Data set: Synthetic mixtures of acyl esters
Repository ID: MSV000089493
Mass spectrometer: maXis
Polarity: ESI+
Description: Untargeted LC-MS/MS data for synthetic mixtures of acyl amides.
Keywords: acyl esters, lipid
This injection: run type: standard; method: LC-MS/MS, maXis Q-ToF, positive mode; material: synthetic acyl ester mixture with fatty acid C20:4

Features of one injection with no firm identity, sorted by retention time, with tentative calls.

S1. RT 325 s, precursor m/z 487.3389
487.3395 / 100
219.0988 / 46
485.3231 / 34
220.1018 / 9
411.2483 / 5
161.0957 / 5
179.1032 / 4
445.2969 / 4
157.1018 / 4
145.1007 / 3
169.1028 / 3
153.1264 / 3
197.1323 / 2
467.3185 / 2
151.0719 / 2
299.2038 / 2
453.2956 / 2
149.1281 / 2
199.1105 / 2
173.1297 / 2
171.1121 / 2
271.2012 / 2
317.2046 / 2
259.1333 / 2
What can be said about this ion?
Tentative composition C28H48NaO5+.
Annotated peaks: 151.0719: C7H12NaO2+; 153.1264: C10H17O+; 161.0957: C11H13O+; 179.1032: C9H16NaO2+; 197.1323: C15H17+; 199.1105: C14H15O+; 219.0988: C11H16NaO3+; 271.2012: C17H28NaO+; 487.3395: C28H48NaO5+ (precursor)

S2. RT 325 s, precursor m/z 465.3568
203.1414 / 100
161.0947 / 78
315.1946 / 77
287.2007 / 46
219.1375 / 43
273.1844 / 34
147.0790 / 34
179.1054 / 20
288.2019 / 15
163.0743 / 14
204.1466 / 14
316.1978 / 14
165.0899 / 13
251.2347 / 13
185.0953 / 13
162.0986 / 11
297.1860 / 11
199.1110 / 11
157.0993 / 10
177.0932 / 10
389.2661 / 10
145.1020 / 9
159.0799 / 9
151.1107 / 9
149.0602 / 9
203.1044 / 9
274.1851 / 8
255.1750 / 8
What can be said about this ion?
Tentative composition C28H49O5+.
Annotated peaks: 147.0790: C10H11O+; 151.1107: C10H15O+; 159.0799: C11H11O+; 161.0947: C11H13O+; 163.0743: C10H11O2+; 165.0899: C10H13O2+; 179.1054: C11H15O2+; 185.0953: C13H13O+; 199.1110: C14H15O+; 203.1414: C14H19O+; 219.1375: C14H19O2+

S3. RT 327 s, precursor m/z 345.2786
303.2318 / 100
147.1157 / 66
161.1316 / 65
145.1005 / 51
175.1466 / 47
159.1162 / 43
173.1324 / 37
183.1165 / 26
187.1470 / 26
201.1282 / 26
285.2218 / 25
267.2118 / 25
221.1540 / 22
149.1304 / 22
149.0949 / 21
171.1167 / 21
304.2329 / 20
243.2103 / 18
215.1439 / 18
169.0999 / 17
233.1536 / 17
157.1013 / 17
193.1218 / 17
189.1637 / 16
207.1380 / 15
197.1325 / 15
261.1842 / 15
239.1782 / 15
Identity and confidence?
A weak lead: FA 20:5 ester of isopropanol, C23H36O2, [M+H]+.
Annotated peaks: 147.1157: C11H15+; 149.0949: C10H13O+; 169.0999: C13H13+; 171.1167: C13H15+; 173.1324: C13H17+; 175.1466: C13H19+; 183.1165: C14H15+; 187.1470: C14H19+; 189.1637: C14H21+; 193.1218: C12H17O2+; 207.1380: C13H19O2+; 233.1536: C15H21O2+; 243.2103: C18H27+; 261.1842: C17H25O2+ (C6H12 lost); 303.2318: C20H31O2+ (C3H6 lost)

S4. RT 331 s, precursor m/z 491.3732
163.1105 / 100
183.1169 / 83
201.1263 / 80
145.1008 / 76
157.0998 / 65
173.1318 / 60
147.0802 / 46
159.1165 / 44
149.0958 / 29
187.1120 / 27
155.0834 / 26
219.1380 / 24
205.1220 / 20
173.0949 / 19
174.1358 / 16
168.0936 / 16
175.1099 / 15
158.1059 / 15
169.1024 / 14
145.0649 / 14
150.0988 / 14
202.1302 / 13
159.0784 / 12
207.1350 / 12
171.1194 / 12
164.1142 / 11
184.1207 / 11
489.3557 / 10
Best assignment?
Low-mass fragments fit 173.1318 C13H17+, 149.0958 C10H13O+.

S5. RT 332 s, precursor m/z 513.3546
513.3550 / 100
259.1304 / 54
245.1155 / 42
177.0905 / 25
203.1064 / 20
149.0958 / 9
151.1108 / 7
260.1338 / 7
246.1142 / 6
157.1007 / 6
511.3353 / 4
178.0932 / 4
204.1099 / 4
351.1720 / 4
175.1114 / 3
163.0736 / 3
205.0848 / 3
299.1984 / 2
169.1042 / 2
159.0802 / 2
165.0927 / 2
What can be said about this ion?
Low-mass fragments fit 149.0958 C10H13O+.

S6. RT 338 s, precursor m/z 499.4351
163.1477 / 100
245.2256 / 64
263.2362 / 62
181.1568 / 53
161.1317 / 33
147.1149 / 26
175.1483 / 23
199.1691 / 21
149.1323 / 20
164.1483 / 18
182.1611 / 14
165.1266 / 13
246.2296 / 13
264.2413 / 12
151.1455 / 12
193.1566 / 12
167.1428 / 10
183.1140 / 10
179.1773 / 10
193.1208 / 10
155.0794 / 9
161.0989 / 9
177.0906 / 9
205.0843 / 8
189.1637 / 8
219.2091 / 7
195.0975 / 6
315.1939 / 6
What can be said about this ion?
C30H59O5+; most likely C30H58O5 as [M+H]+. No structure assigned. A better scan would help confirm this.
Possible structures for C30H58O5 [M+H]+ (probability): 15-(15-hydroxypentadecanoyloxy)pentadecanoic acid, O=C(O)CCCCCCCCCCCCCCOC(=O)CCCCCCCCCCCCCCO, p=0.37; not listed, p=0.63
Annotated peaks: 163.1477: C12H19+; 165.1266: C11H17O+; 167.1428: C11H19O+; 175.1483: C13H19+; 177.0906: C11H13O2+; 189.1637: C14H21+; 193.1208: C12H17O2+; 199.1691: C12H23O2+; 219.2091: C16H27+; 245.2256: C18H29+; 263.2362: C18H31O+

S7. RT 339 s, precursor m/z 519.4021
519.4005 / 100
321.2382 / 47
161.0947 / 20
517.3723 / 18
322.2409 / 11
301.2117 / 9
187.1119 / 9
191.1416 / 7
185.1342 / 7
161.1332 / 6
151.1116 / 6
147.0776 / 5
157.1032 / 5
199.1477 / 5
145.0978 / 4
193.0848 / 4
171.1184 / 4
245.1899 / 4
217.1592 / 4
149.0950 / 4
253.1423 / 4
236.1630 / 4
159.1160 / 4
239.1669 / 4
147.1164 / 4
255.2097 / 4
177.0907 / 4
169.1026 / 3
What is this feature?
Tentative composition C32H55O5+. A better scan would help confirm this.

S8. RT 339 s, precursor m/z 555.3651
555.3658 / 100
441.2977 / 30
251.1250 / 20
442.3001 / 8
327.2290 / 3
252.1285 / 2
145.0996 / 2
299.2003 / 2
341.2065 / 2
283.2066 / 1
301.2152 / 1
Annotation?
Tentative composition C32H52NaO6+.
Annotated peaks: 251.1250: C12H20NaO4+; 299.2003: C20H27O2+; 301.2152: C20H29O2+; 327.2290: C20H32NaO2+; 341.2065: C20H30NaO3+; 555.3658: C32H52NaO6+ (precursor)
